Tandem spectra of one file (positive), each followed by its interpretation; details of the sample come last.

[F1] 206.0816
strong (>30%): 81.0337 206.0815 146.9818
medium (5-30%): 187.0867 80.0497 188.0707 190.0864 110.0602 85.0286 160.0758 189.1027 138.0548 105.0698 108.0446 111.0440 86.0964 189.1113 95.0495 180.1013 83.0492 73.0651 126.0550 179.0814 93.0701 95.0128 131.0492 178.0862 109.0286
Mass differences fit H2O to 188.0707, CH2O2 to 160.0758. Small ions: 138.0548 C7H8NO2+, 126.0550 C6H8NO2+, 111.0440 C6H7O2+, 110.0602 C6H8NO+, 109.0286 C6H5O2+, 108.0446 C6H6NO+, 105.0698 C8H9+, 95.0495 C6H7O+, 95.0128 C5H3O2+, 93.0701 C7H9+, 85.0286 C4H5O2+, 83.0492 C5H7O+, 81.0337 C5H5O+, 80.0497 C5H6N+, 73.0651 C4H9O+. RT 0.6 min.

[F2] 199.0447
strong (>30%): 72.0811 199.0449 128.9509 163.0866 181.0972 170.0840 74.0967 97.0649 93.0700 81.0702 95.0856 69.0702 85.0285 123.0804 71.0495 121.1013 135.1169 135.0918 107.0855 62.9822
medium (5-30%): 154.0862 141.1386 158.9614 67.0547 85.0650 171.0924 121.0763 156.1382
Small ions: 71.0495 C4H7O+, 67.0547 C5H7+. RT 3.0 min.

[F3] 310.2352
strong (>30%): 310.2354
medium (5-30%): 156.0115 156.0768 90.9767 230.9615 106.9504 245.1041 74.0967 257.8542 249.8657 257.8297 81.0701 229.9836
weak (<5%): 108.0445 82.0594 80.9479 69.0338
The ion is C16H33NNaO3+. This ion alone may not settle the call. RT 4.6 min.

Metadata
Source: Homo sapiens
Mass spectrometer: Q Exactive
Sample metadata: material: human milk
